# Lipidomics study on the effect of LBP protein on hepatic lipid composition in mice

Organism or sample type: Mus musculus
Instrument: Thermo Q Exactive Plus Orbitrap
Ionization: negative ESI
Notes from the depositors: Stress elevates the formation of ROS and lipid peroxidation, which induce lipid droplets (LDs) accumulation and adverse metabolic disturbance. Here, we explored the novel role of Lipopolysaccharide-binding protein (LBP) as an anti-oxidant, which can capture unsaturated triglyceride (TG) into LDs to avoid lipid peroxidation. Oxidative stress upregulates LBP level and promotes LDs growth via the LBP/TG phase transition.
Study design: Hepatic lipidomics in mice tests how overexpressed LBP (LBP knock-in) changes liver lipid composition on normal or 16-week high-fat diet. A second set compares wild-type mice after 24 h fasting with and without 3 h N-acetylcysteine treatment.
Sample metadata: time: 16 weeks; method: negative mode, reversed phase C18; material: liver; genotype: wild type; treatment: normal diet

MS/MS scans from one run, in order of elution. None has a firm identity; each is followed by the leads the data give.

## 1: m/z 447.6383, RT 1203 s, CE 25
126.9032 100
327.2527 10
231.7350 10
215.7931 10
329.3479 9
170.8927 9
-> Likely inorganic or metal-containing ion.

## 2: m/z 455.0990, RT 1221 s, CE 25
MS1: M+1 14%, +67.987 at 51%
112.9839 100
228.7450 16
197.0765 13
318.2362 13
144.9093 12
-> Formula candidates: C22H20FN4O2S2- (55% of fragment height).

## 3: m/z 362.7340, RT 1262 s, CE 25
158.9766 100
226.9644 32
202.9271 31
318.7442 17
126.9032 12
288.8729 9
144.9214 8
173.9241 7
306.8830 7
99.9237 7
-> Likely inorganic or metal-containing ion. The spectrum may be mixed.

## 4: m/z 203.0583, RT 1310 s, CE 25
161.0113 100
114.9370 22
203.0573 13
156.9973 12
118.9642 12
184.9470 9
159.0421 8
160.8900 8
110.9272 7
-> Losses from the precursor: C3H6 to 161.0113. Formula candidates: C8H12ClN2O2- (41% of fragment height).

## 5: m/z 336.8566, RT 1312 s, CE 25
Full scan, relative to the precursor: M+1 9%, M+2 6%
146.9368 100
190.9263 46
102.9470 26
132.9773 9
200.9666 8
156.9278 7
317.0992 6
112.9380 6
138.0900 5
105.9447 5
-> Likely inorganic or metal-containing ion.

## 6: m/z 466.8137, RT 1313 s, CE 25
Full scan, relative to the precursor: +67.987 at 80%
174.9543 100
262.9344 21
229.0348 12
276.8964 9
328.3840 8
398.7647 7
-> Likely inorganic or metal-containing ion.

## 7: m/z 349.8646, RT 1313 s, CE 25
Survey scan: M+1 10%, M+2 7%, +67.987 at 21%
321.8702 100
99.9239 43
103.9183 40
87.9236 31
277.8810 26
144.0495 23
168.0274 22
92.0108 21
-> Likely inorganic or metal-containing ion.

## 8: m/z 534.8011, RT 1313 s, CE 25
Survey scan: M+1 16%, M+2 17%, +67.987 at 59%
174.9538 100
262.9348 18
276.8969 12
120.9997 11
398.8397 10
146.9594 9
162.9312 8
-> Likely inorganic or metal-containing ion.

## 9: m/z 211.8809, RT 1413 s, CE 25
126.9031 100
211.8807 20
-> Likely inorganic or metal-containing ion.

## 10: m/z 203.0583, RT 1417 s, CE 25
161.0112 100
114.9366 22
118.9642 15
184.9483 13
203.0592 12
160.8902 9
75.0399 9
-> Losses from the precursor: C3H6 to 161.0112. Formula candidates: C8H12ClN2O2- (49% of fragment height).
